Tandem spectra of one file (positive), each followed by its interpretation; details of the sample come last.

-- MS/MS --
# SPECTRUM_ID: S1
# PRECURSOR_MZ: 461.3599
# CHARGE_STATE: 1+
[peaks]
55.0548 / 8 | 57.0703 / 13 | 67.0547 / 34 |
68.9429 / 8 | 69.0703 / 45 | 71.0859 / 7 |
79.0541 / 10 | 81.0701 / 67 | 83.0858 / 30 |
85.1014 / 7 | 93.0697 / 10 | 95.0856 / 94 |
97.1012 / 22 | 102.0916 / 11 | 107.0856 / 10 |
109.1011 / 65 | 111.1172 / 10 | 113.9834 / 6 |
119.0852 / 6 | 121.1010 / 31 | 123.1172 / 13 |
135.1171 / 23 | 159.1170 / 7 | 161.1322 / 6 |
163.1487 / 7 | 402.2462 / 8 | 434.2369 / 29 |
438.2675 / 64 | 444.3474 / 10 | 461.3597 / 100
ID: Fragments: 109.1011 C8H13+, 95.0856 C7H11+, 81.0701 C6H9+, 69.0703 C5H9+. Tentative composition C27H50NaO4+. Confidence 0.50. tR 542 s.

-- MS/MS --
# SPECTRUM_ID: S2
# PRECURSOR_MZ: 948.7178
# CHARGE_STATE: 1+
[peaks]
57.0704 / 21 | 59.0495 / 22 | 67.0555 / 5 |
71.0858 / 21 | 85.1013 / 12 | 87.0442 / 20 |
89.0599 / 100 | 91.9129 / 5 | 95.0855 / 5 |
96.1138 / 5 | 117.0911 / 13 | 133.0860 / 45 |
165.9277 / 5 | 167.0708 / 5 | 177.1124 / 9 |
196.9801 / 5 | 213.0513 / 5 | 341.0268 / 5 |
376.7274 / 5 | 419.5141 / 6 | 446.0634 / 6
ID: C48H102NO16+; most likely C48H98O16 as [M+NH4]+. No structure assigned. Class: Organooxygen compounds. Confidence 0.77. tR 542 s.
Chance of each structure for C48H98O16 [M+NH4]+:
- 0.48 CCCCCCCCCCCCCCCCCCOCCOCCOCCOCCOCCOCCOCCOCCOCCOCCOCCOCCOCCOCCOCCO
- 0.52 none of these

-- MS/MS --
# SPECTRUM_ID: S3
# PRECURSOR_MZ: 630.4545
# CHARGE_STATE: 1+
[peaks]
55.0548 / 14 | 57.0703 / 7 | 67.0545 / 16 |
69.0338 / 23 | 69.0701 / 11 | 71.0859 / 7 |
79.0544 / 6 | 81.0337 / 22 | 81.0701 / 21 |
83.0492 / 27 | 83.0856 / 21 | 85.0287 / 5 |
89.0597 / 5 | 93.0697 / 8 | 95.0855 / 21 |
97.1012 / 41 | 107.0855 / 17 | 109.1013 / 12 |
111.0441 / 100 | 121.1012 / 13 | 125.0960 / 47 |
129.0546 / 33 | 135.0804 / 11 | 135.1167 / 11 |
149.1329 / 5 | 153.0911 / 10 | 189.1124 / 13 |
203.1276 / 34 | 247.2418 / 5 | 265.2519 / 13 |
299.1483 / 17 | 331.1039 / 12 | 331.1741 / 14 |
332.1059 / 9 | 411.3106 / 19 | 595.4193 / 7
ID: Low-mass fragments fit 129.0546 C6H9O3+, 125.0960 C8H13O+, 111.0441 C6H7O2+, 97.1012 C7H13+, 83.0492 C5H7O+, 81.0701 C6H9+, 81.0337 C5H5O+, 69.0338 C4H5O+. No confident formula. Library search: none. tR 531 s.

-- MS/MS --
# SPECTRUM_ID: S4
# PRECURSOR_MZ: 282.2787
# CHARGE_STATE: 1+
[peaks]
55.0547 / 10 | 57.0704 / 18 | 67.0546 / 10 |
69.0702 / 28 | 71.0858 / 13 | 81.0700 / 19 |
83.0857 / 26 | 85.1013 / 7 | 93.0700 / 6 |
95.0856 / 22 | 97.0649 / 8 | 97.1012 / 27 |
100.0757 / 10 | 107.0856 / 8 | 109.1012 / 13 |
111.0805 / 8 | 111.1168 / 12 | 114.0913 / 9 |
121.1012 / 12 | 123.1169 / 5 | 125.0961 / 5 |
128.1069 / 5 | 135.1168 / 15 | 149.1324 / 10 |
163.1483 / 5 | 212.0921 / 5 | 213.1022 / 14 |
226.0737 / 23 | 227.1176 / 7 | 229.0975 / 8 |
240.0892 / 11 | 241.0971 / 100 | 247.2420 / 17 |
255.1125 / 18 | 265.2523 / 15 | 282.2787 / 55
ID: Neutral losses: NH3 to 265.2523, H2O + NH3 to 247.2420. Composition C18H36NO+; not identified further. Confidence 0.97. tR 530 s.

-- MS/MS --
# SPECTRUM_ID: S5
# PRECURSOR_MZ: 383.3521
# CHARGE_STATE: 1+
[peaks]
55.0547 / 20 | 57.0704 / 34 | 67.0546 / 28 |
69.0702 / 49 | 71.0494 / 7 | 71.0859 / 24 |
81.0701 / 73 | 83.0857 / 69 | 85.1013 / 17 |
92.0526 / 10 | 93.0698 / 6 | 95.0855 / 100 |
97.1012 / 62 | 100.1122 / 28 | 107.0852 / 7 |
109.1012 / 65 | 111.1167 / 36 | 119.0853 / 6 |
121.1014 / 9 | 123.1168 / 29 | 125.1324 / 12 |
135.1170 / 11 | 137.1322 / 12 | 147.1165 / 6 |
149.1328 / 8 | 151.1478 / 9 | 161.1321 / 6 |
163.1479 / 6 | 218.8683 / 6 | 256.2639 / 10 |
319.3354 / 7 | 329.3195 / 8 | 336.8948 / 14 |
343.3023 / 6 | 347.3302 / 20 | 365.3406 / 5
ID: Neutral losses: 2 H2O to 347.3302. Fragment formulas: 109.1012 C8H13+, 97.1012 C7H13+, 95.0855 C7H11+, 83.0857 C6H11+, 81.0701 C6H9+, 69.0702 C5H9+. C24H47O3+; most likely C24H46O3 as [M+H]+. No structure assigned. Confidence 0.81. tR 532 s.

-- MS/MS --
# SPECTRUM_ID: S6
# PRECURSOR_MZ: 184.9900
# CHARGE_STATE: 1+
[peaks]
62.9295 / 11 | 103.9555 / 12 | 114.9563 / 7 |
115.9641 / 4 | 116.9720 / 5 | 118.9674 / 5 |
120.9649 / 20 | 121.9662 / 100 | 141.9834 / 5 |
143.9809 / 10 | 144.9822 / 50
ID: Likely inorganic or metal-containing ion. Confidence 0.80. tR 540 s.

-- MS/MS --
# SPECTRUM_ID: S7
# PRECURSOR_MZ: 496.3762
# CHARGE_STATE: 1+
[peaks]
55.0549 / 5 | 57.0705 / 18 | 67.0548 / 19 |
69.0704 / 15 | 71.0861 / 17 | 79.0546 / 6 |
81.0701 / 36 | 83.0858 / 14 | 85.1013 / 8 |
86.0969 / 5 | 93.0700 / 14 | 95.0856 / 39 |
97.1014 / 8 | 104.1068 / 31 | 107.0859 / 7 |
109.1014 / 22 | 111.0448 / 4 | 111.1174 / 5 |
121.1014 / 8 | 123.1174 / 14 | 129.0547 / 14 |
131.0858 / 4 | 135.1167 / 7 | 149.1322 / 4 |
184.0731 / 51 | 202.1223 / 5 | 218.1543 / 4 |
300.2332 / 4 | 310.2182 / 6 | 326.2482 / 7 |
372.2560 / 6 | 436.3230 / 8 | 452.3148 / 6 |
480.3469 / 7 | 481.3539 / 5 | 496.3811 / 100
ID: Low-mass fragments fit 123.1174 C9H15+, 109.1014 C8H13+, 104.1068 C5H14NO+, 95.0856 C7H11+, 81.0701 C6H9+, 71.0861 C5H11+, 69.0704 C5H9+, 67.0548 C5H7+. Candidate ion formulas, none certain: C25H55NO6P+ (88% of fragment height). Top candidate: [M+H]+ of C25H54NO6P. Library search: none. tR 535 s.

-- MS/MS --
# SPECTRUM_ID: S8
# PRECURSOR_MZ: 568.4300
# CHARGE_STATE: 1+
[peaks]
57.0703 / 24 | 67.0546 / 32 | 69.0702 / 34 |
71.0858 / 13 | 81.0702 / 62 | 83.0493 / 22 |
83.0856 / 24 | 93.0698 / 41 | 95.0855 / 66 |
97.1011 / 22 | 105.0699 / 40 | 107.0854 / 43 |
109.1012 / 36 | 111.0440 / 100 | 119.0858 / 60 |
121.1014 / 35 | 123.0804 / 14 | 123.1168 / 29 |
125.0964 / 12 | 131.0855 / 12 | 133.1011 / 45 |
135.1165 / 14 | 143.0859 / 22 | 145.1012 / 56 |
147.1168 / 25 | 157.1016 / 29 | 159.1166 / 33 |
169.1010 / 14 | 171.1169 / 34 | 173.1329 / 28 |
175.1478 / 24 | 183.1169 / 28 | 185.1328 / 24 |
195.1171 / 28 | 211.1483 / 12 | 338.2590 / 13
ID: Low-mass fragments fit 145.1012 C11H13+, 133.1011 C10H13+, 119.0858 C9H11+, 111.0440 C6H7O2+, 107.0854 C8H11+, 95.0855 C7H11+, 93.0698 C7H9+, 81.0702 C6H9+. No confident formula. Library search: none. tR 538 s.

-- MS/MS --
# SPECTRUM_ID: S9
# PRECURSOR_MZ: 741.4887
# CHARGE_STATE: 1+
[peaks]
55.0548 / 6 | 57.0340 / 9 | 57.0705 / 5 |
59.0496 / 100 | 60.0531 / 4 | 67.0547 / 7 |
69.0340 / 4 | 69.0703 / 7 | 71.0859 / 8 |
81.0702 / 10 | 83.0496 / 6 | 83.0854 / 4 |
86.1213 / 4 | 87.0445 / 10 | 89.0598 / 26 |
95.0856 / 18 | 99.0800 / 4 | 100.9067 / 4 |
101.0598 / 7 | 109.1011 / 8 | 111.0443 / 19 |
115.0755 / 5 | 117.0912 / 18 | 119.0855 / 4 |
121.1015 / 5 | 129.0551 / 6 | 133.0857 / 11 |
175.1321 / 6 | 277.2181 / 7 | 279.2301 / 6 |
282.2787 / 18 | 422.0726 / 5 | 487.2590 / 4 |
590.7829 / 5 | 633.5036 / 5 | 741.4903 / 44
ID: Low-mass fragments fit 133.0857 C6H13O3+, 117.0912 C6H13O2+, 111.0443 C6H7O2+, 95.0856 C7H11+, 89.0598 C4H9O2+, 87.0445 C4H7O2+, 81.0702 C6H9+, 59.0496 C3H7O+. Candidate ion formulas, none certain: C39H69N2O11+ (93% of fragment height). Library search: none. tR 540 s.

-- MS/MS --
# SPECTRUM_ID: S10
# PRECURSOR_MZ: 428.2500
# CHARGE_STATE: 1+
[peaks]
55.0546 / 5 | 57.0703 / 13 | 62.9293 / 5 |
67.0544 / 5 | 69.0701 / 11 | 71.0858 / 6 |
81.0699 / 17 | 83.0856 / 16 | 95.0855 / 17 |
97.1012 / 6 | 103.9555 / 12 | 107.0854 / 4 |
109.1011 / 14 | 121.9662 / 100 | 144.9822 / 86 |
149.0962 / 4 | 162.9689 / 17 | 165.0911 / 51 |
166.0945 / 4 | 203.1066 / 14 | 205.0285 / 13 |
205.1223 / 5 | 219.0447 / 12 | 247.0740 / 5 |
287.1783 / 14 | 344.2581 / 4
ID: Low-mass fragments fit 165.0911 C10H13O2+, 109.1011 C8H13+, 95.0855 C7H11+, 83.0856 C6H11+, 81.0699 C6H9+, 71.0858 C5H11+, 69.0701 C5H9+, 57.0703 C4H9+. No confident formula. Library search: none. tR 534 s.

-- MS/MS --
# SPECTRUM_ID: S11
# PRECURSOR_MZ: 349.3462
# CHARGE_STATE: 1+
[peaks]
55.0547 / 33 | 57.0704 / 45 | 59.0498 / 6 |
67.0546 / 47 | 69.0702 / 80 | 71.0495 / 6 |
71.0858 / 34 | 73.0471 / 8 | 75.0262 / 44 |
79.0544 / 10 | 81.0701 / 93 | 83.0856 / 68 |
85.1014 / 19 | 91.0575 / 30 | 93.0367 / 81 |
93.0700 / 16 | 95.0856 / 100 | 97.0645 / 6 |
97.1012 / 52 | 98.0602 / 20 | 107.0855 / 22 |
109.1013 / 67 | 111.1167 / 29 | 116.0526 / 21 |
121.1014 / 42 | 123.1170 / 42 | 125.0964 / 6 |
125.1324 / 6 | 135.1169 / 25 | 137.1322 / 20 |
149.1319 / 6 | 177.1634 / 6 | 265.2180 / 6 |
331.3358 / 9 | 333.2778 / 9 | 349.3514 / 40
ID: Peaks explained: 95.0856 C7H11+, 81.0701 C6H9+. C24H45O+; most likely C24H46O2 as [M+H-H2O]+. No structure assigned. Class: Fatty Acyls. Confidence 0.83. tR 531 s.

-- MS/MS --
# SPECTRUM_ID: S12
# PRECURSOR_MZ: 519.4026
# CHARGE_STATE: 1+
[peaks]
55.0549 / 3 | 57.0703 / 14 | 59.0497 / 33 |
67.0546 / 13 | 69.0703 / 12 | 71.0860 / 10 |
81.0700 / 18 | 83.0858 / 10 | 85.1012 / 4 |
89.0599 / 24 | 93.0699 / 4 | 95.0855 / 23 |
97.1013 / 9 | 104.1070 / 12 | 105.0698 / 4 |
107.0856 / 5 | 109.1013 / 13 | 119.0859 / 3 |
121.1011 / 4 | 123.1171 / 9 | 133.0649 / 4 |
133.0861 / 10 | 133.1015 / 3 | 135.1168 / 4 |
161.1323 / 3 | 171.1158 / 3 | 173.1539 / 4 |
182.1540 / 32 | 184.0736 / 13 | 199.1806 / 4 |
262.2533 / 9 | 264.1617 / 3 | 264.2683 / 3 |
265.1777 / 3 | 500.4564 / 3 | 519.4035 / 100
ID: Low-mass fragments fit 109.1013 C8H13+, 104.1070 C5H14NO+, 95.0855 C7H11+, 89.0599 C4H9O2+, 81.0700 C6H9+, 67.0546 C5H7+, 59.0497 C3H7O+, 57.0703 C4H9+. No confident formula. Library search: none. tR 535 s.

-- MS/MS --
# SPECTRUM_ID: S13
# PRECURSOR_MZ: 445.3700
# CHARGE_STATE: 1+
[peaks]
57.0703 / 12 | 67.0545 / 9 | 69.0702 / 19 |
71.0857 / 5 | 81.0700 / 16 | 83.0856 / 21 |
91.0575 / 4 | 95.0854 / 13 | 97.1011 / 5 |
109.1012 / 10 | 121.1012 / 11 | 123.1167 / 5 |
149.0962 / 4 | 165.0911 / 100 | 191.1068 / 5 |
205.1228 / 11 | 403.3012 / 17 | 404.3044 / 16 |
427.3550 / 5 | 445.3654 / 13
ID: Low-mass fragments fit 121.1012 C9H13+, 109.1012 C8H13+, 95.0854 C7H11+, 83.0856 C6H11+, 81.0700 C6H9+, 69.0702 C5H9+, 67.0545 C5H7+, 57.0703 C4H9+. Candidate ion formulas, none certain: C26H53O3S+ (85% of fragment height). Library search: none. tR 535 s.

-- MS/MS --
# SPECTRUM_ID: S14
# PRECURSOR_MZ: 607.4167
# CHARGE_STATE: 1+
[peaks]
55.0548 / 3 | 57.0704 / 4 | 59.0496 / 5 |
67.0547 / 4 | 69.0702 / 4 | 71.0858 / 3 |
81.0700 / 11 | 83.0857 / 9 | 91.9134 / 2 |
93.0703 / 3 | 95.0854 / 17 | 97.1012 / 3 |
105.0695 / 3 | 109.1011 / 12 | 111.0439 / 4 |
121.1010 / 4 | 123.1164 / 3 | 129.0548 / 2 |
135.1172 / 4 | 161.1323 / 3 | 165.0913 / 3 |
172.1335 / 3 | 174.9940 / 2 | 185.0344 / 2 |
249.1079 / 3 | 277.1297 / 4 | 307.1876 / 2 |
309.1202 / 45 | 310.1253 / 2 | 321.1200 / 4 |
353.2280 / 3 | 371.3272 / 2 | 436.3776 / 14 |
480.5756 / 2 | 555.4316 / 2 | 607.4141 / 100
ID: Low-mass fragments fit 109.1011 C8H13+, 95.0854 C7H11+, 83.0857 C6H11+, 81.0700 C6H9+, 69.0702 C5H9+, 67.0547 C5H7+, 59.0496 C3H7O+, 57.0704 C4H9+. No confident formula. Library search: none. tR 538 s.

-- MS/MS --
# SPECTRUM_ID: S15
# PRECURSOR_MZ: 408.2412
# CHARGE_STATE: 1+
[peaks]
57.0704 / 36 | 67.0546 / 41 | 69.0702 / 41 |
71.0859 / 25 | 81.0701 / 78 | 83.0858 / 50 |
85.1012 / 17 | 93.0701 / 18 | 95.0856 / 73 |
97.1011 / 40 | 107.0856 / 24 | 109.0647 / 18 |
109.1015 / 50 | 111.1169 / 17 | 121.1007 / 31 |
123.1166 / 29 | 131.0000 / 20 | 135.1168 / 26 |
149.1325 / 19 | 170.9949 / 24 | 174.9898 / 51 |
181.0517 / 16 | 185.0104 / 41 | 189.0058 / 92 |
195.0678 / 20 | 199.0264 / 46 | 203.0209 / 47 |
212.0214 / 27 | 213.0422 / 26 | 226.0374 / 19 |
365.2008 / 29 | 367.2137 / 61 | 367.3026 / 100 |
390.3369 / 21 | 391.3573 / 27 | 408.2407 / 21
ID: Low-mass fragments fit 109.1015 C8H13+, 97.1011 C7H13+, 95.0856 C7H11+, 83.0858 C6H11+, 81.0701 C6H9+, 69.0702 C5H9+, 67.0546 C5H7+, 57.0704 C4H9+. No confident formula. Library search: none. tR 537 s.

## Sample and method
Organism or sample type: Mus musculus
Mass spectrometer: Q Exactive
Treatment: sleep deprivation
Method: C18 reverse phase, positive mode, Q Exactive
Material: serum
Strain: C57BL/6N
Extract: methanol-water (4:1)
Dataset: ONR Primary - plasma
Keywords: sleep, GNPS, plasma, metabolomics
